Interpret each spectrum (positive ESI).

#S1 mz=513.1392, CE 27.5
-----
mz 167.070 intens 9999 <C9H11O3+>
mz 139.039 intens 5229 <C7H7O3+>
mz 203.034 intens 4851 <C11H7O4+>
mz 209.081 intens 3989 <C11H13O4+>
mz 305.065 intens 3930 <C15H13O7+>
mz 287.055 intens 3850 <C15H11O6+>
mz 269.044 intens 2719 <C15H9O5+>
mz 201.055 intens 2130 <C12H9O3+>
mz 261.039 intens 1300 <C13H9O6+>
mz 147.044 intens 1260 <C9H7O2+>
mz 175.039 intens 1060 <C10H7O3+>
mz 68.998 intens 890 <C3HO2+>
mz 177.054 intens 880 <C10H9O3+>
mz 245.045 intens 880 <C13H9O5+>
mz 289.070 intens 880 <C15H13O6+>
mz 163.039 intens 740 <C9H7O3+>
mz 151.039 intens 700 <C8H7O3+>
mz 123.044 intens 660 <C7H7O2+>
mz 179.034 intens 600 <C9H7O4+>
mz 199.039 intens 530 <C12H7O3+>
mz 107.050 intens 470 <C7H7O+>
mz 513.138 intens 450 <precursor>
mz 207.065 intens 440 <C11H11O4+>
mz 241.050 intens 440 <C14H9O4+>
mz 217.049 intens 420 <C12H9O4+>
-----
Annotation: Best ion formula, uncertain: C26H25O11+. Confidence 0.55.

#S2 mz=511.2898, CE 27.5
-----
mz 81.071 intens 9999 <C6H9+>
mz 67.055 intens 9921 <C5H7+>
mz 211.133 intens 9770 <C12H19O3+>
mz 193.122 intens 9677 <C12H17O2+>
mz 81.034 intens 9110 <C5H5O+>
mz 91.055 intens 8920 <C7H7+>
mz 79.055 intens 8808 <C6H7+>
mz 511.289 intens 6679 <precursor>
mz 55.055 intens 6362 <C4H7+>
mz 95.050 intens 6059 <C6H7O+>
mz 93.070 intens 5580 <C7H9+>
mz 83.086 intens 4880 <C6H11+>
mz 105.070 intens 4729 <C8H9+>
mz 83.050 intens 4299 <C5H7O+>
mz 85.029 intens 4240 <C4H5O2+>
mz 55.019 intens 4231 <C3H3O+>
mz 147.117 intens 3911 <C11H15+>
mz 119.086 intens 3879 <C9H11+>
mz 95.086 intens 3579 <C7H11+>
mz 133.101 intens 3029 <C10H13+>
mz 107.086 intens 2981 <C8H11+>
mz 175.112 intens 2981 <C12H15O+>
mz 121.101 intens 2971 <C9H13+>
mz 97.065 intens 2780 <C6H9O+>
mz 57.034 intens 2600 <C3H5O+>
mz 109.101 intens 2590 <C8H13+>
mz 129.070 intens 2580 <C10H9+>
mz 131.085 intens 2571 <C10H11+>
-----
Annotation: Likely formula C27H42O9 ([M+H]+, ion C27H43O9+). Confidence 0.75.

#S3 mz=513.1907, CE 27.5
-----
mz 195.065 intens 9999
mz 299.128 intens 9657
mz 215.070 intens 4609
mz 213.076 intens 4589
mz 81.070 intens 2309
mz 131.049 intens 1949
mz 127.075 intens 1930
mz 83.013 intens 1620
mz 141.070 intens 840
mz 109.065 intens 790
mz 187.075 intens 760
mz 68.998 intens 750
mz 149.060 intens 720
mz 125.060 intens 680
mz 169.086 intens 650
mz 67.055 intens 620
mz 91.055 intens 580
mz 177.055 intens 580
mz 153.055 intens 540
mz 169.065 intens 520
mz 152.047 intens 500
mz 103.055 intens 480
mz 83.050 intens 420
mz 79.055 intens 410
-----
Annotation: Ranked ion formulas (unconfirmed): C31H29O7+ 0.82. The first would be C31H28O7 as [M+H]+. If C31H29O7+: assigned ions: 299.128 C18H19O4+, 215.070 C13H11O3+, 213.076 C10H13O5+, 195.065 C10H11O4+, 187.075 C12H11O2+, 177.055 C10H9O3+, 169.086 C9H13O3+, 169.065 C12H9O+, 153.055 C8H9O3+, 149.060 C9H9O2+, 141.070 C11H9+, 131.049 C9H7O+, 127.075 C7H11O2+, 125.060 C7H9O2+, 109.065 C7H9O+, 103.055 C8H7+, 91.055 C7H7+, 83.050 C5H7O+, 83.013 C4H3O2+, 81.070 C6H9+, 79.055 C6H7+, 68.998 C3HO2+, 67.055 C5H7+.

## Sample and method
Source given for the study: Morella rubra
Acquired on: Q Exactive
Dataset: Reference metabolome of Morella rubra, several tissues, redundant spectra removed
